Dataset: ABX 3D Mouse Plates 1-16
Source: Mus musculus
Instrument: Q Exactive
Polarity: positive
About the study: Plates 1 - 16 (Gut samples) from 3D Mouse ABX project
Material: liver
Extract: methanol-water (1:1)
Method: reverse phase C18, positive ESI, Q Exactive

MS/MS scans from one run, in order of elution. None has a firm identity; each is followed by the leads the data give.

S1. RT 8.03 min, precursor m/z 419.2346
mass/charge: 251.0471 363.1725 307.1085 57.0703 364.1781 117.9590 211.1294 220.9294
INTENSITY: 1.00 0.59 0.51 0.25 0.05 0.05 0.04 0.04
label: [C12H12O4P+ loss of C12H24] [C20H28O4P+ loss of C4H8] [C16H20O4P+ loss of C8H16] [C4H9+] - - - -
Annotation: Tentatively CC(C)(C)c1ccc(OP(=O)(O)Oc2ccccc2C(C)(C)C)c(C(C)(C)C)c1 or a related isomer (C24H35O4P, [M+H]+). Class: Organic phosphoric acids and derivatives. Confidence 0.51.
Structure candidates for C24H35O4P [M+H]+, most likely first: CC(C)(C)c1ccc(OP(=O)(O)Oc2ccccc2C(C)(C)C)c(C(C)(C)C)c1 0.22 | CC(C)(C)c1ccc(OP(=O)(O)Oc2ccc(C(C)(C)C)cc2C(C)(C)C)cc1 (in silico) 0.05 | other 0.73

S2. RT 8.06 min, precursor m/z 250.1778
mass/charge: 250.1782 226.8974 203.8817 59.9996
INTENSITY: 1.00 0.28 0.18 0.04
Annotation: Composition C13H25NNaO2+; not identified further. Another ion of the same compound would help confirm this.

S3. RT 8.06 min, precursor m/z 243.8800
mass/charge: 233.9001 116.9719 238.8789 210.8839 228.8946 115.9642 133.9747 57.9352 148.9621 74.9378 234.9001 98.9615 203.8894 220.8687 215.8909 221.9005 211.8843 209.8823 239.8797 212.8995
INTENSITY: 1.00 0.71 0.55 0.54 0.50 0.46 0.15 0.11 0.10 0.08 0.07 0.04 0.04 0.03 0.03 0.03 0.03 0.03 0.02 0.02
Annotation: Likely inorganic or metal-containing ion. Confidence 0.80.

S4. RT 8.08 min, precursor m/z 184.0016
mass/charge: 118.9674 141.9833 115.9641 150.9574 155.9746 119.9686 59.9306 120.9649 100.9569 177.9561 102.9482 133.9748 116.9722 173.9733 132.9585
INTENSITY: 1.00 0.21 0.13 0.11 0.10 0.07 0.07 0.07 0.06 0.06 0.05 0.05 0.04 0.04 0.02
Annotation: Likely inorganic or metal-containing ion. Confidence 0.80.

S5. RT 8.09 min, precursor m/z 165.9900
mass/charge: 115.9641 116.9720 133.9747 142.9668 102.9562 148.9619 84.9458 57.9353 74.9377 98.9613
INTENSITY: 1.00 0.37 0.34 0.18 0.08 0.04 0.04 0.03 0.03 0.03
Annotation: Likely inorganic or metal-containing ion. Confidence 0.80.

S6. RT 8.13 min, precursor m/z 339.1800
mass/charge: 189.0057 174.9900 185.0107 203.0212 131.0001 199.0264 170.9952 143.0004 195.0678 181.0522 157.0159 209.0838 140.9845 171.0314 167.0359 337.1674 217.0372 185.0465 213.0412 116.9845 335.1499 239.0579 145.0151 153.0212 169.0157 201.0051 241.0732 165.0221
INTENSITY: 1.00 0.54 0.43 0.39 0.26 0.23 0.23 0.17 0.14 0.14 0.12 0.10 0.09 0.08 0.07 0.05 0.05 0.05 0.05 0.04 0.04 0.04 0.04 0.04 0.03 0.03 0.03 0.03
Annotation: Likely metal adduct ion. Confidence 0.66.

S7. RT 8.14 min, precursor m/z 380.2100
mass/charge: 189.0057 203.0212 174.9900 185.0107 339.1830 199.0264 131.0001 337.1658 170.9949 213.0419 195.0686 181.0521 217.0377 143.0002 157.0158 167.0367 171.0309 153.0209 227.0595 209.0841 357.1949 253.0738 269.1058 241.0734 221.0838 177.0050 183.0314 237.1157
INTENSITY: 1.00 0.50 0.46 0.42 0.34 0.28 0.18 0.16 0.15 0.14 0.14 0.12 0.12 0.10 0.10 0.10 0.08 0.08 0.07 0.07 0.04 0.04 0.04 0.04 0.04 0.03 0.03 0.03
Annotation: Likely metal adduct ion. Confidence 0.87.

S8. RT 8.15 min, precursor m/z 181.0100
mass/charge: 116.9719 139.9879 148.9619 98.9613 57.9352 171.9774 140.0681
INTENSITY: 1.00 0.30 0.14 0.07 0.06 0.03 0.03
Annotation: Likely inorganic or metal-containing ion. Confidence 0.80.

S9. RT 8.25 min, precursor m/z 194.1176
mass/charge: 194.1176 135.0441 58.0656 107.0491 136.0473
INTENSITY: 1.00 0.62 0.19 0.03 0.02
label: [C11H16NO2+ (precursor)] [C8H7O2+ loss of C3H9N] [C3H8N+ loss of C8H8O2] [C7H7O+ loss of C4H9NO] -
Annotation: Tentatively (4-carboxyphenyl)methyl-trimethylazanium, C[N+](C)(C)Cc1ccc(C(=O)O)cc1 (C11H16NO2, [M]+). Confidence 0.58.
Structure candidates for C11H16NO2 [M]+, most likely first: (4-carboxyphenyl)methyl-trimethylazanium, C[N+](C)(C)Cc1ccc(C(=O)O)cc1 0.58 | (3-carboxyphenyl)methyl-trimethylazanium, C[N+](C)(C)Cc1cccc(C(=O)O)c1 0.06 | other 0.36

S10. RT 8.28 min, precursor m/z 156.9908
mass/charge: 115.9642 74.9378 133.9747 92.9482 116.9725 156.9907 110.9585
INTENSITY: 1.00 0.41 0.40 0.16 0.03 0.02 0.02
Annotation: Likely inorganic or metal-containing ion. Confidence 0.80.

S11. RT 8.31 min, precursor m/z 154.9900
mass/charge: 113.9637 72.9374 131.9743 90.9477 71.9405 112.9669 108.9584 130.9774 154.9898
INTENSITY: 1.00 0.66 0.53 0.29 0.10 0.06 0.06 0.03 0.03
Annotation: Likely inorganic or metal-containing ion. Confidence 0.80.

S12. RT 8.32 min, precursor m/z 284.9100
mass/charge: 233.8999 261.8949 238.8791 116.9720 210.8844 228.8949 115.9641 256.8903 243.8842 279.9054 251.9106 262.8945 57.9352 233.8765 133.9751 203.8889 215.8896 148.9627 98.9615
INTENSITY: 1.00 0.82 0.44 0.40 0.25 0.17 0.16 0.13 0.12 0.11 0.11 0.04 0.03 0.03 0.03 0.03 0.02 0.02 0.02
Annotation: Likely inorganic or metal-containing ion. Confidence 0.80.

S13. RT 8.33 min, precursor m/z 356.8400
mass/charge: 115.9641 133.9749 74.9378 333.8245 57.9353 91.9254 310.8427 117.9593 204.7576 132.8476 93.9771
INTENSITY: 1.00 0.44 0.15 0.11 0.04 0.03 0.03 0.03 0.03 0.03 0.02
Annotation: Likely inorganic or metal-containing ion. Confidence 0.80.

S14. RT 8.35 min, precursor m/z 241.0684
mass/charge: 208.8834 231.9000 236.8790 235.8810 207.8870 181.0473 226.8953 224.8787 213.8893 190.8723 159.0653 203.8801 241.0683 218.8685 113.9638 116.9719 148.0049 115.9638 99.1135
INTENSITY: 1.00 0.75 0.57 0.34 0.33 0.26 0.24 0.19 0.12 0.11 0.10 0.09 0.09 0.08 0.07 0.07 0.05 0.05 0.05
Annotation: Likely inorganic or metal-containing ion. Confidence 0.80.

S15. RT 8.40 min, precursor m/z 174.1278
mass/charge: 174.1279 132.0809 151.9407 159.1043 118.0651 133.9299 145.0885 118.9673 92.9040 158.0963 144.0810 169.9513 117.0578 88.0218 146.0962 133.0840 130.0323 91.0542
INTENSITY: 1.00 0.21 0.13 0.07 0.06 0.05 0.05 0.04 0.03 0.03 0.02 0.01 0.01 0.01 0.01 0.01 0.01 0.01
label: [C12H16N+ (precursor)] [C9H10N+ loss of C3H6] - [C11H13N+•] [C8H8N+ loss of C4H8] - [C10H11N+•] - - [C11H12N+ loss of CH4] [C10H10N+ loss of C2H6] - - - [C10H12N+ loss of C2H4] - - -
Annotation: [M+H]+ of C12H15N, probably 2,2,4-Trimethyl-1,2-dihydroquinoline, CC1=CC(C)(C)Nc2ccccc21. Confidence 0.80.
Structure candidates for C12H15N [M+H]+, most likely first: 2,2,4-Trimethyl-1,2-dihydroquinoline, CC1=CC(C)(C)Nc2ccccc21 0.80 | other 0.20

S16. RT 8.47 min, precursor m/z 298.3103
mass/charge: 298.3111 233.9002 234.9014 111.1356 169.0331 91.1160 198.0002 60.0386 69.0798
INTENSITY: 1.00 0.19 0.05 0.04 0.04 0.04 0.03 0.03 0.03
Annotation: Composition C19H40NO+; not identified further.

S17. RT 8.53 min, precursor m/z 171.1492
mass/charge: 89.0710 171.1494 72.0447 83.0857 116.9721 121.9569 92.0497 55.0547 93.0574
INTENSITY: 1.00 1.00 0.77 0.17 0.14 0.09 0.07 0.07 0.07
label: [C3H9N2O+ loss of C6H10] [C9H19N2O+ (precursor)] [C3H6NO+ loss of C6H13N] [C6H11+ loss of C3H8N2O] - - [C6H6N+ loss of C3H13NO] [C4H7+ loss of C5H12N2O] -
Annotation: Tentatively 3-Cyclohexyl-1,1-dimethylurea, CN(C)C(=O)NC1CCCCC1 (C9H18N2O, [M+H]+). Confidence 0.58.
Structure candidates for C9H18N2O [M+H]+, most likely first: 3-Cyclohexyl-1,1-dimethylurea, CN(C)C(=O)NC1CCCCC1 0.58 | other 0.42

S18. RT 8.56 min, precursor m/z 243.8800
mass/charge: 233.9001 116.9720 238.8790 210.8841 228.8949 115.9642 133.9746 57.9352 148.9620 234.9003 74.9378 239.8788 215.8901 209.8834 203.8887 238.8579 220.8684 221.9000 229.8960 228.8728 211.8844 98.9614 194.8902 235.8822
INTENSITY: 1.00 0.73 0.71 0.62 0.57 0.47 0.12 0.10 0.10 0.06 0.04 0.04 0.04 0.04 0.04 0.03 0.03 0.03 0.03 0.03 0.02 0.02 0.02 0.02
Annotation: Likely inorganic or metal-containing ion. Confidence 0.80.

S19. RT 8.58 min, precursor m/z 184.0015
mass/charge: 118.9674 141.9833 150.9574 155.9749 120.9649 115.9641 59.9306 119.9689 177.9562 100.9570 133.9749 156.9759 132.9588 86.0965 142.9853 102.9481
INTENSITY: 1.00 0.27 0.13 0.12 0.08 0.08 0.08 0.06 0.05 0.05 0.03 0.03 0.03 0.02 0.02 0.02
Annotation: Likely inorganic or metal-containing ion. Confidence 0.80.
